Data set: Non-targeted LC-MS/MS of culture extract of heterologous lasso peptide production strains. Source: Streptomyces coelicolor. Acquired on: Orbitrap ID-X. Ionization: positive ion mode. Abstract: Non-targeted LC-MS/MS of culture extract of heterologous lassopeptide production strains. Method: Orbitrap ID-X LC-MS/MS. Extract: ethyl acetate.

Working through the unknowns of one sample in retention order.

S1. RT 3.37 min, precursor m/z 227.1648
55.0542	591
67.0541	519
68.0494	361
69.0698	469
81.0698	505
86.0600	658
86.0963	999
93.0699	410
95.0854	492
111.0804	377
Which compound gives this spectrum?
Small ions: 111.0804 C7H11O+, 95.0854 C7H11+, 93.0699 C7H9+, 81.0698 C6H9+, 69.0698 C5H9+, 67.0541 C5H7+, 55.0542 C4H7+.

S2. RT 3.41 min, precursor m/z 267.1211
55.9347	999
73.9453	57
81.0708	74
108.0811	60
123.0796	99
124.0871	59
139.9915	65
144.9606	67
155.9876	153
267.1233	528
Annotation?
Small ions: 124.0871 C6H10N3+, 108.0811 C7H10N+.

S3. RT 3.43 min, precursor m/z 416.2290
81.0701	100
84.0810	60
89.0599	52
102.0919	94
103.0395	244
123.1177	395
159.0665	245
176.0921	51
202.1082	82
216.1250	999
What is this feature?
Tentatively CC(C)CC(NC(=O)C(N)Cc1cnc[nH]1)C(=O)NC(Cc1ccccc1)C(=O)O or a related isomer (C21H29N5O4, [M+H]+). This scan alone may not settle the call.
Ranked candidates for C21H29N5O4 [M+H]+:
- CC(C)CC(NC(=O)C(N)Cc1cnc[nH]1)C(=O)NC(Cc1ccccc1)C(=O)O 0.11
- CC(C)CC(N)C(=O)NC(Cc1cnc[nH]1)C(=O)NC(Cc1ccccc1)C(=O)O 0.07
- CCC(C)C(NC(=O)C(N)Cc1cnc[nH]1)C(=O)NC(Cc1ccccc1)C(=O)O 0.05
- something else 0.77

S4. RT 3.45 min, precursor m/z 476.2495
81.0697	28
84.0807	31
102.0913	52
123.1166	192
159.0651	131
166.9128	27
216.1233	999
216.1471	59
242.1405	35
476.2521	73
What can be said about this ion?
Tentative composition C21H35N5NaO6+. Another ion of the same compound would help confirm this.

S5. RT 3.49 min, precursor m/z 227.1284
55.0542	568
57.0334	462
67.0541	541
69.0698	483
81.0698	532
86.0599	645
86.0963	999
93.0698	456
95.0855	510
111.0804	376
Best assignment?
Losses from the precursor: C5H8O4 to 95.0855, C6H10O4 to 81.0698. Small ions: 95.0855 C7H11+, 93.0698 C7H9+, 86.0963 C5H12N+, 81.0698 C6H9+, 69.0698 C5H9+, 67.0541 C5H7+, 57.0334 C3H5O+, 55.0542 C4H7+.

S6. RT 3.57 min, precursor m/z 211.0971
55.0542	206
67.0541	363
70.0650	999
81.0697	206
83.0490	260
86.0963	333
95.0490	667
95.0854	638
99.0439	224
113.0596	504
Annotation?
Small ions: 113.0596 C6H9O2+, 99.0439 C5H7O2+, 95.0854 C7H11+, 95.0490 C6H7O+, 83.0490 C5H7O+, 81.0697 C6H9+, 70.0650 C4H8N+, 67.0541 C5H7+.

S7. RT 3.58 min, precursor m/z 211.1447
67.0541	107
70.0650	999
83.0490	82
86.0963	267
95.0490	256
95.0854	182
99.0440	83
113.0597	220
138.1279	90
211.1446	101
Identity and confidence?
Tentatively Cyclo(proline-leucine), CC(C)CC1NC(=O)C2CCCN2C1=O or a related isomer (C11H18N2O2, [M+H]+). Class: Carboxylic acids and derivatives.
Ranked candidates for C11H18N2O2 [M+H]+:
- Cyclo(proline-leucine), CC(C)CC1NC(=O)C2CCCN2C1=O 0.61
- something else 0.39

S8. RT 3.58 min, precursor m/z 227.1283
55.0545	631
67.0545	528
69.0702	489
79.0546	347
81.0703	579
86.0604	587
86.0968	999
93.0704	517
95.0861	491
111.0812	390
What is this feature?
Losses from the precursor: C5H8O4 to 95.0861, C6H10O4 to 81.0703. Small ions: 95.0861 C7H11+, 93.0704 C7H9+, 86.0968 C5H12N+, 81.0703 C6H9+, 79.0546 C6H7+, 69.0702 C5H9+, 67.0545 C5H7+, 55.0545 C4H7+.

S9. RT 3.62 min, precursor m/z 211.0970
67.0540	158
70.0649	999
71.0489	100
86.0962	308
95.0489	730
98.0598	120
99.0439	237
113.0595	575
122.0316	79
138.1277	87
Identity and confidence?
Small ions: 113.0595 C6H9O2+, 99.0439 C5H7O2+, 95.0489 C6H7O+, 71.0489 C4H7O+, 70.0649 C4H8N+, 67.0540 C5H7+.

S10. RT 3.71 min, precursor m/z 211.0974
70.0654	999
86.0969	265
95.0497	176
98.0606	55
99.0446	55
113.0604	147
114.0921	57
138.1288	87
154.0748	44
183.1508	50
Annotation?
Small ions: 99.0446 C5H7O2+, 95.0497 C6H7O+, 70.0654 C4H8N+.

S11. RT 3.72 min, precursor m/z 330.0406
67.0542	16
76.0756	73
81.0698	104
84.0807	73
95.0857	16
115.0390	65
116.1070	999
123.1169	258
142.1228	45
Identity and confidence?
Small ions: 123.1169 C9H15+, 116.1070 C6H14NO+, 115.0390 C5H7O3+, 84.0807 C5H10N+, 81.0698 C6H9+, 76.0756 C3H10NO+.

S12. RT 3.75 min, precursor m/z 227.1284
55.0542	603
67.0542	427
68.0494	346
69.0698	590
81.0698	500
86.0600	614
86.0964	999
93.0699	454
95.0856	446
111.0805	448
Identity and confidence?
Losses from the precursor: C5H8O4 to 95.0856, C6H10O4 to 81.0698. Small ions: 111.0805 C7H11O+, 95.0856 C7H11+, 93.0699 C7H9+, 86.0964 C5H12N+, 81.0698 C6H9+, 69.0698 C5H9+, 67.0542 C5H7+, 55.0542 C4H7+.

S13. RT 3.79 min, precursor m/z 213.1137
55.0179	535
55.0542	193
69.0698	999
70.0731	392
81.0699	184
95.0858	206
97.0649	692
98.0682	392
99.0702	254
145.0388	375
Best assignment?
Losses from the precursor: C5H8O4 to 81.0699. Small ions: 97.0649 C6H9O+, 95.0858 C7H11+, 81.0699 C6H9+, 69.0698 C5H9+, 55.0542 C4H7+, 55.0179 C3H3O+.

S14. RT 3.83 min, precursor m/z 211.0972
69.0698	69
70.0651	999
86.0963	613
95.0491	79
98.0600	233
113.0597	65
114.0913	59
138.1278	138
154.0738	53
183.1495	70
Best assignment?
Small ions: 113.0597 C6H9O2+, 95.0491 C6H7O+, 70.0651 C4H8N+, 69.0698 C5H9+.

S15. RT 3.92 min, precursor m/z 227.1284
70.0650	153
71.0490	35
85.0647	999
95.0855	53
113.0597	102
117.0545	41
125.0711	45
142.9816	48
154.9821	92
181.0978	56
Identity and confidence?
Small ions: 113.0597 C6H9O2+, 95.0855 C7H11+, 85.0647 C5H9O+, 70.0650 C4H8N+.

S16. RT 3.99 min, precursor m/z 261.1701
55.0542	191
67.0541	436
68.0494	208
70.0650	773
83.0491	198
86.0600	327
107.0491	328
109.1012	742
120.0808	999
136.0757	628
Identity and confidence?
Small ions: 136.0757 C8H10NO+, 120.0808 C8H10N+, 109.1012 C8H13+, 86.0600 C4H8NO+, 83.0491 C5H7O+, 70.0650 C4H8N+, 68.0494 C4H6N+, 67.0541 C5H7+.

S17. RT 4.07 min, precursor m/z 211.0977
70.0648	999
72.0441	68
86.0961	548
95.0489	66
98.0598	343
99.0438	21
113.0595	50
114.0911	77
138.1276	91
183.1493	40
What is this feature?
Small ions: 113.0595 C6H9O2+, 95.0489 C6H7O+, 70.0648 C4H8N+.

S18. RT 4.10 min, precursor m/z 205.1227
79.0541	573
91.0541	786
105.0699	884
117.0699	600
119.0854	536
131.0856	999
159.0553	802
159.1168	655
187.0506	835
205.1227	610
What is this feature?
Losses from the precursor: CH2O2 to 159.1168. Small ions: 159.1168 C12H15+, 131.0856 C10H11+, 119.0854 C9H11+, 117.0699 C9H9+, 105.0699 C8H9+, 91.0541 C7H7+, 79.0541 C6H7+.

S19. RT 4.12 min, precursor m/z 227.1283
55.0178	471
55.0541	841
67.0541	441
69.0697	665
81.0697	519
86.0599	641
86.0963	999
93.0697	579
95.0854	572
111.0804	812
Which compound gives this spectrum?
Losses from the precursor: C5H8O4 to 95.0854, C6H10O4 to 81.0697. Small ions: 111.0804 C7H11O+, 95.0854 C7H11+, 93.0697 C7H9+, 86.0963 C5H12N+, 81.0697 C6H9+, 69.0697 C5H9+, 55.0541 C4H7+, 55.0178 C3H3O+.

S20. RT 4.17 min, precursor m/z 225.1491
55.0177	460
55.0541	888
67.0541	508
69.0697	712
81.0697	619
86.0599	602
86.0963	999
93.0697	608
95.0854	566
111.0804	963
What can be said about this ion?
Small ions: 111.0804 C7H11O+, 95.0854 C7H11+, 93.0697 C7H9+, 86.0963 C5H12N+, 81.0697 C6H9+, 69.0697 C5H9+, 67.0541 C5H7+, 55.0541 C4H7+.

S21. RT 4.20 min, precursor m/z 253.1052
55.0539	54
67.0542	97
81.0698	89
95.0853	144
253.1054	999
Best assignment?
Tentative composition C11H18NaO5+. The call may need more than this one scan.

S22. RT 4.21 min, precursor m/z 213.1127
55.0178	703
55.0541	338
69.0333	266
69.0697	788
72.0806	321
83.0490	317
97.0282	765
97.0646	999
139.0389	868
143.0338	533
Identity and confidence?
Small ions: 143.0338 C6H7O4+, 139.0389 C7H7O3+, 97.0646 C6H9O+, 97.0282 C5H5O2+, 72.0806 C4H10N+, 69.0697 C5H9+, 55.0541 C4H7+, 55.0178 C3H3O+.

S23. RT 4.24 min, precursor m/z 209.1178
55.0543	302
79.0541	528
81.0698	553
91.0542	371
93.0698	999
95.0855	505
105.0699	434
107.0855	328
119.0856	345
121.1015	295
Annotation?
Small ions: 119.0856 C9H11+, 107.0855 C8H11+, 105.0699 C8H9+, 95.0855 C7H11+, 93.0698 C7H9+, 91.0542 C7H7+, 81.0698 C6H9+, 79.0541 C6H7+.

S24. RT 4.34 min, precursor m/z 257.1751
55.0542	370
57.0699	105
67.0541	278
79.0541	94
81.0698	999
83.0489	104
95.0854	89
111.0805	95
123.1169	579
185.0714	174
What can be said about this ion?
Ion C14H25O4+, likely [M+H]+ of C14H24O4; structure open.

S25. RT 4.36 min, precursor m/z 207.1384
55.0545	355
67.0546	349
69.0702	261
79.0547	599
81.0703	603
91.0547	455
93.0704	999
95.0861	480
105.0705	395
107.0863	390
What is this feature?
Small ions: 95.0861 C7H11+, 93.0704 C7H9+, 91.0547 C7H7+, 81.0703 C6H9+, 79.0547 C6H7+, 69.0702 C5H9+, 67.0546 C5H7+, 55.0545 C4H7+.

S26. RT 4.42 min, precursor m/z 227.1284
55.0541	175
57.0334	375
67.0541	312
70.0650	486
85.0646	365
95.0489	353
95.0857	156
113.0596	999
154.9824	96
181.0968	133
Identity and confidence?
Losses from the precursor: C5H8O4 to 95.0857. Small ions: 113.0596 C6H9O2+, 95.0857 C7H11+, 95.0489 C6H7O+, 85.0646 C5H9O+, 70.0650 C4H8N+, 67.0541 C5H7+, 57.0334 C3H5O+, 55.0541 C4H7+.

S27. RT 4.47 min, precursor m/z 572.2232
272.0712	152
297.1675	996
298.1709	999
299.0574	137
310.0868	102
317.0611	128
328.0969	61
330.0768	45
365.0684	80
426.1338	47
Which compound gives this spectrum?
Candidate ion formulas, none certain: C32H34N3O5S+ 0.10.

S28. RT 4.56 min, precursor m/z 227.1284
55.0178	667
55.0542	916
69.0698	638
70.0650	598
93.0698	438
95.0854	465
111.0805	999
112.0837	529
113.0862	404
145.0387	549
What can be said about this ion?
Losses from the precursor: C5H8O4 to 95.0854. Small ions: 111.0805 C7H11O+, 95.0854 C7H11+, 93.0698 C7H9+, 70.0650 C4H8N+, 69.0698 C5H9+, 55.0542 C4H7+, 55.0178 C3H3O+.

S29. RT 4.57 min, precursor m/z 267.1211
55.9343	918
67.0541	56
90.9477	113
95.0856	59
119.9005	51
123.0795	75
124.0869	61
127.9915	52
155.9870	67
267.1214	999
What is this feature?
Composition C12H20NaO5+; not identified further. This scan alone may not settle the call. Some main peaks are unassigned, so the spectrum may be mixed.

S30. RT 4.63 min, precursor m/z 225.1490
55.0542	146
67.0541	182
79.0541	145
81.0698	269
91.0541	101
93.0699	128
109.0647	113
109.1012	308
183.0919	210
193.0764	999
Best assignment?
Composition C13H21O3+; not identified further.
